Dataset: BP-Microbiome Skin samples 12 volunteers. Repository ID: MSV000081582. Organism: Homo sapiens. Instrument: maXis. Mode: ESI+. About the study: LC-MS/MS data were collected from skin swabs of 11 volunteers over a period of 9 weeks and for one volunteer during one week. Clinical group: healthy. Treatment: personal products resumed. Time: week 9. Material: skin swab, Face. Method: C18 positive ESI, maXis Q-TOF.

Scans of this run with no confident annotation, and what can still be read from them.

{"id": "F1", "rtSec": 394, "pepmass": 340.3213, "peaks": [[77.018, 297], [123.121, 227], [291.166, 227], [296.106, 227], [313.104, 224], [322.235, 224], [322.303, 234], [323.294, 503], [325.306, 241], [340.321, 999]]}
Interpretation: Precursor loses NH3 to 323.294. Ion formula probably C21H42NO2+. Some main peaks are unassigned, so the spectrum may be mixed.

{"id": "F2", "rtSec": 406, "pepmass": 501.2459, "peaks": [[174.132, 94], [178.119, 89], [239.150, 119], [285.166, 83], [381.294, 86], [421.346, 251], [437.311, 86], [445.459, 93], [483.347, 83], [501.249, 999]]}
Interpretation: Not annotated.

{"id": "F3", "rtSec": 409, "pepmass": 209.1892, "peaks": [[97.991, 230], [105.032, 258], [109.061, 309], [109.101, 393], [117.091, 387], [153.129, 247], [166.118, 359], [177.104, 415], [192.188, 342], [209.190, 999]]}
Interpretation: Ion formula C14H25O+; adduct and structure open. This scan alone may not settle the call.

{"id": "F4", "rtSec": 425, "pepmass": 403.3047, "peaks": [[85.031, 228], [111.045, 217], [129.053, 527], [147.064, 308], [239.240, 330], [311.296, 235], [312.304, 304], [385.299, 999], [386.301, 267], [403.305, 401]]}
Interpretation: Ion formula probably C22H43O6+.

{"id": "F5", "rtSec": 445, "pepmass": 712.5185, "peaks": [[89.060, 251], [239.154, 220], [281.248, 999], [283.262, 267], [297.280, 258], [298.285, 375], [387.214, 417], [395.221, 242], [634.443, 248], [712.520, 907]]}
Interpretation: Low-mass fragments fit 89.060 C4H9O2+.

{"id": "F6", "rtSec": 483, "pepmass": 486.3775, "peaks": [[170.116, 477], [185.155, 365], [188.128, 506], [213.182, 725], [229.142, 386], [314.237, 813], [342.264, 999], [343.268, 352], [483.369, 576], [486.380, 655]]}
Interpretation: No annotation.

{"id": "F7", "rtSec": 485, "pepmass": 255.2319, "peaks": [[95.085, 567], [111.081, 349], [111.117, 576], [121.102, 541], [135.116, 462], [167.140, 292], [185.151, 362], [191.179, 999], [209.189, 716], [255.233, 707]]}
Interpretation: Precursor loses C2H6O to 209.189. Assigned ions: 209.189 C14H25O+, 191.179 C14H23+, 111.117 C8H15+. Ion formula C16H31O2+; adduct and structure open.

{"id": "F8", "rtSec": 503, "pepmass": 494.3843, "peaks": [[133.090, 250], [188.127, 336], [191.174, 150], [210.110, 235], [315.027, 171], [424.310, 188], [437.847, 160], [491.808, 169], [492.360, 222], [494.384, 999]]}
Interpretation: Ion formula probably C27H53NNaO5+. This ion alone may not settle the call.

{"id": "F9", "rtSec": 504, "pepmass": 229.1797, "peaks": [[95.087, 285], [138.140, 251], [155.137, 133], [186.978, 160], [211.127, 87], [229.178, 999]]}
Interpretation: C13H25O3+; most likely C13H24O3 as [M+H]+. No structure assigned. (p = 0.71).
Possible structures for C13H24O3 [M+H]+ (probability): CC1CCC(C(C)C)C2(C1)OCC(O)CO2 0.37 | CC1CCC(C(C)C)C2(C1)OCC(CO)O2 0.10 | other 0.53

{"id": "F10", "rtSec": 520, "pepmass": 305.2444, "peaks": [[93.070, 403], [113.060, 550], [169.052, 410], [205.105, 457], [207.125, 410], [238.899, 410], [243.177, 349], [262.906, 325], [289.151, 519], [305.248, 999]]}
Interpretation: Ion formula C18H34NaO2+; adduct and structure open. This ion alone may not settle the call. Some main peaks are unassigned, so the spectrum may be mixed.

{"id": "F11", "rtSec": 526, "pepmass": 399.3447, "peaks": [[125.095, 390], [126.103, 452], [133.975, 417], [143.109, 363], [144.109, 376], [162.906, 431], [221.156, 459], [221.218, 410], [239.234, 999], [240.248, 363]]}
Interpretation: Ion formula probably C24H47O4+. This scan alone may not settle the call. Some main peaks are unassigned, so the spectrum may be mixed.

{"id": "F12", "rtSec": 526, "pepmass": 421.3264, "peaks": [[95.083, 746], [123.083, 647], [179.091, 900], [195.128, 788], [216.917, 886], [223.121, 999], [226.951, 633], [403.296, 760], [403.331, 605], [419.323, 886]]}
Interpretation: Ion formula probably C24H46NaO4+. This ion alone may not settle the call. Some main peaks are unassigned, so the spectrum may be mixed.

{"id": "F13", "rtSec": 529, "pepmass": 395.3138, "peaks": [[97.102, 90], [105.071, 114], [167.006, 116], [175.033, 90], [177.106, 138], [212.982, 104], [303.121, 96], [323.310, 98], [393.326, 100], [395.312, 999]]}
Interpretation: Low-mass fragments fit 97.102 C7H13+.

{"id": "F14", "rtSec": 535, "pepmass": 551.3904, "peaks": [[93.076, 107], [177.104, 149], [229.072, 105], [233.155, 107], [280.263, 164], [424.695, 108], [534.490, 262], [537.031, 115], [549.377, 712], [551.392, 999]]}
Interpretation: Unknown.

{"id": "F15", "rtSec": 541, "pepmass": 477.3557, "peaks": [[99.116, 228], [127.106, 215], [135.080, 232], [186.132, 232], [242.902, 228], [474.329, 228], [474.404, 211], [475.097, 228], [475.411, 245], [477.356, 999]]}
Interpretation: Low-mass fragments fit 99.116 C7H15+.

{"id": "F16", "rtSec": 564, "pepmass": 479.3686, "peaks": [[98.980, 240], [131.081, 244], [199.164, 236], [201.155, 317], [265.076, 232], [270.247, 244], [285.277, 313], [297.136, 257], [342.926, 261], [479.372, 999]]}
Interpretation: Ion formula probably C27H52NaO5+. This ion alone may not settle the call. Some main peaks are unassigned, so the spectrum may be mixed.
